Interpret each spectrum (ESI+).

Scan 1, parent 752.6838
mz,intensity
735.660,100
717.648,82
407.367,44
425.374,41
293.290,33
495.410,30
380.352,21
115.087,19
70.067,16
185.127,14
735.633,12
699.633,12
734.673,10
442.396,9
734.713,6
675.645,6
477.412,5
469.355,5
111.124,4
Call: Precursor loses NH3 to 735.660, H2O to 734.673, H2O + NH3 to 717.648. Small ions: 115.087 C5H11N2O+. Ranked ion formulas (unconfirmed): C45H90N3O5+ (score 0.17, explains 76%). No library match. Eluted at 11.2 min.

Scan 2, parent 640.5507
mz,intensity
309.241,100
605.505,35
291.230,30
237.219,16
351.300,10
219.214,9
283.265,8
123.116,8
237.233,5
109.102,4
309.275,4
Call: Likely formula C38H70O6 ([M+NH4]+, ion C38H74NO6+). Eluted at 11.2 min.
Fragment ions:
- 109.102 = C8H13+
- 123.116 = C9H15+
- 283.265 = C18H35O2+
- 291.230 = C19H31O2+
- 309.241 = C19H33O3+

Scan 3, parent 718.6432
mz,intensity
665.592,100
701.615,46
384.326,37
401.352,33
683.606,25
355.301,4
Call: Likely formula C44H80N2O4 ([M+NH4]+, ion C44H84N3O4+). Eluted at 11.1 min.
Fragment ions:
- 355.301 = C25H39O+
- 401.352 = C26H45N2O+
- 665.592 = C44H77N2O2+
- 683.606 = C44H79N2O3+
- 701.615 = C44H81N2O4+
Possible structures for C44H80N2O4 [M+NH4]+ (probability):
- 30% CCCCCCC(O)CCCCCCCCCCC(=O)NCc1cccc(CNC(=O)CCCCCCCCCCC(O)CCCCCC)c1
- 8% CCCCCCC(O)CCCCCCCCCCC(=O)NCc1ccc(CNC(=O)CCCCCCCCCCC(O)CCCCCC)cc1
- 62% none of these

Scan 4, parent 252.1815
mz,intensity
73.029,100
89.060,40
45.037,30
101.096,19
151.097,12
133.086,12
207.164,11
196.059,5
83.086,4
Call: Tentatively 2-[2-(2-butoxyethoxy)ethoxy]ethyl formate, CCCCOCCOCCOCCOC=O (C11H22O5, [M+NH4]+). Eluted at 11.1 min.
Fragment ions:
- 73.029 = C3H5O2+
- 83.086 = C6H11+
- 89.060 = C4H9O2+
- 101.096 = C6H13O+
- 133.086 = C6H13O3+
- 151.097 = C6H15O4+
Possible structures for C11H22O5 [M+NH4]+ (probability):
- 52% 2-[2-(2-butoxyethoxy)ethoxy]ethyl formate, CCCCOCCOCCOCCOC=O
- 48% none of these

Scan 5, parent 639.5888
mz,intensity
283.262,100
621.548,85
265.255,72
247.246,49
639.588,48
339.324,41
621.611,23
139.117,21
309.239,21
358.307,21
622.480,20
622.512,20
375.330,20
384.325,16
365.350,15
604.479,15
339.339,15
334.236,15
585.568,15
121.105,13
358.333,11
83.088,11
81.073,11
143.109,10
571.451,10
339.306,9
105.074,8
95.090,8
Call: Tentative composition C40H79O5+. A better scan would help confirm this. Eluted at 11.2 min.

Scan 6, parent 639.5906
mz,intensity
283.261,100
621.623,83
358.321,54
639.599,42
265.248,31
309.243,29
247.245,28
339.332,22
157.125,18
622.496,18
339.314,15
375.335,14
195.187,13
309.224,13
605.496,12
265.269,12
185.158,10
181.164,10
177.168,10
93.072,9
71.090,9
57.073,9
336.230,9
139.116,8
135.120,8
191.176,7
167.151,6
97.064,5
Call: Tentative composition C40H79O5+. Eluted at 11.2 min.

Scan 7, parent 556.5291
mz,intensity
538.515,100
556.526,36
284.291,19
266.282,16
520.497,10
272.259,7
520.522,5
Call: A weak lead: Cer 34:0;O3, C34H69NO4, [M+H]+. A better scan would help confirm this. Eluted at 11.4 min.
Fragment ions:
- 272.259 = C16H34NO2+
- 538.515 = C34H68NO3+
- 556.526 = C34H70NO4+ precursor

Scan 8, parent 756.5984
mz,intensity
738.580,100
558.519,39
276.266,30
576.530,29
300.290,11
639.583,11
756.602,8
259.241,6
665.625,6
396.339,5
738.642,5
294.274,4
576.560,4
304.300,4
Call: Composition C43H82NO9+; not identified further. Eluted at 11.2 min.
Fragment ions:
- 259.241 = C19H31+
- 276.266 = C19H34N+
- 300.290 = C18H38NO2+
- 304.300 = C21H38N+
- 576.530 = C37H70NO3+
- 756.602 = C43H82NO9+ precursor

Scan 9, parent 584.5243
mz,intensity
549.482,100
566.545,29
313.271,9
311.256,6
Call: Composition C35H70NO5+; not identified further. A better scan would help confirm this. Eluted at 11.4 min.

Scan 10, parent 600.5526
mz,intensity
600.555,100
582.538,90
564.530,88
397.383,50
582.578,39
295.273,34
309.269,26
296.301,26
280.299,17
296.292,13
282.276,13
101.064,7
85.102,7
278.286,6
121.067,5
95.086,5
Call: Tentative composition C36H74NO5+. Eluted at 11.2 min.

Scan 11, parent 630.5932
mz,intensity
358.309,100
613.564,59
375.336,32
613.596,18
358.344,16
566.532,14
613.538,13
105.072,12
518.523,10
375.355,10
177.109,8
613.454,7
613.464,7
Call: Tentative composition C40H76N3O2+. Eluted at 11.2 min.
Fragment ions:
- 358.309 = C24H40NO+
- 375.336 = C24H43N2O+
- 566.532 = C39H68NO+
- 613.564 = C40H73N2O2+

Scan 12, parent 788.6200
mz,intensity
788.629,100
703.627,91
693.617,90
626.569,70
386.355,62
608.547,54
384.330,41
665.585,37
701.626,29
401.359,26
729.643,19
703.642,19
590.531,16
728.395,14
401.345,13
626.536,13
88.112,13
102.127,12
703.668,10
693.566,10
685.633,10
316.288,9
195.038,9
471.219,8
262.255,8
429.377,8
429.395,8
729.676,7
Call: Probably HexCer 38:1;O4, C44H85NO10, as [M+H]+. A better scan would help confirm this. Eluted at 11.3 min.
Fragment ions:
- 88.112 = C5H14N+
- 102.127 = C6H16N+
- 262.255 = C18H32N+
- 384.330 = C26H42NO+
- 401.345 = C27H45O2+
- 401.359 = C24H49O4+
- 429.377 = C29H49O2+
- 429.395 = C26H53O4+
- 590.531 = C34H72NO6+
- 626.536 = C37H72NO6+
- 626.569 = C38H76NO5+
- 685.633 = C42H85O6+
- 693.566 = C42H77O7+
- 701.626 = C42H85O7+
- 788.629 = C44H86NO10+ precursor

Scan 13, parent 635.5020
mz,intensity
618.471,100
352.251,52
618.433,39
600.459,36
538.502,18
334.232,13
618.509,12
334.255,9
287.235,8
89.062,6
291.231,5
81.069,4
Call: Tentative composition C34H71N2O6S+. Eluted at 11.3 min.
Fragment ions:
- 81.069 = C6H9+
- 291.231 = C19H31O2+
- 352.251 = C17H38NO4S+
- 618.471 = C34H68NO6S+

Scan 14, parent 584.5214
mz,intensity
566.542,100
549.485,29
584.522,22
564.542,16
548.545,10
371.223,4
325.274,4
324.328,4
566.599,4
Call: Composition C35H70NO5+; not identified further. A better scan would help confirm this. Some main peaks are unassigned, so the spectrum may be mixed. Eluted at 11.3 min.

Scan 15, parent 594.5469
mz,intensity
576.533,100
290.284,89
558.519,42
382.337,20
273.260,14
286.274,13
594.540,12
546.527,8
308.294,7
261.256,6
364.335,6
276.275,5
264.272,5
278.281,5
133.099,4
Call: Probably Cer 37:2;O3, C37H71NO4, as [M+H]+. Eluted at 11.3 min.
Fragment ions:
- 261.256 = C19H33+
- 273.260 = C20H33+
- 286.274 = C17H36NO2+
- 290.284 = C20H36N+
- 308.294 = C20H38NO+
- 546.527 = C36H68NO2+
- 576.533 = C37H70NO3+
- 594.540 = C37H72NO4+ precursor

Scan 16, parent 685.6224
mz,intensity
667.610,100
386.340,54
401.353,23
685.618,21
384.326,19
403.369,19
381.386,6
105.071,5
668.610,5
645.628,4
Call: Likely formula C44H80N2O3 ([M+H]+, ion C44H81N2O3+). Eluted at 11.1 min.
Fragment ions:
- 105.071 = C8H9+
- 381.386 = C24H49N2O+
- 384.326 = C26H42NO+
- 386.340 = C26H44NO+
- 401.353 = C26H45N2O+
- 403.369 = C26H47N2O+
- 667.610 = C44H79N2O2+
- 685.618 = C44H81N2O3+ precursor
Possible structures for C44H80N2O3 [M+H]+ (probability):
- 23% CCCCCCCCCCCCCCCCCC(=O)NCc1cccc(CNC(=O)CCCCCCCCCCC(O)CCCCCC)c1
- 3% CCCCCCCCCCCCCCCCCC(=O)NCc1cccc(CNC(=O)CCCCCCCCCCCCCCCCCO)c1 (in silico)
- 74% none of these

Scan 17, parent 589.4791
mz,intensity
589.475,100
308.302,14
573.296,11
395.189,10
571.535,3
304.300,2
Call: Composition C35H66NaO5+; not identified further. Another ion of the same compound would help confirm this. Eluted at 11.4 min.

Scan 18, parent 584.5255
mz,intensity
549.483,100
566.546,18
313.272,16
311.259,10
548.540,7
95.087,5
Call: Likely formula C35H66O5 ([M+NH4]+, ion C35H70NO5+). Eluted at 11.4 min.
Fragment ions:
- 95.087 = C7H11+
- 311.259 = C19H35O3+
- 313.272 = C19H37O3+
- 549.483 = C35H65O4+

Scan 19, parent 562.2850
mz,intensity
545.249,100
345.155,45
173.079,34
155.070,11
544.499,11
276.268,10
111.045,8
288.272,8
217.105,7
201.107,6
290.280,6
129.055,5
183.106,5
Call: Tentative composition C26H44NO12+. Eluted at 11.1 min.

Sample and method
Source given for the study: unidentified soil organisms
MS platform: TripleTOF 5600
Material: soil
Method: positive mode, TripleTOF 5600
Dataset: Nitrogen deposition soil samples
Repository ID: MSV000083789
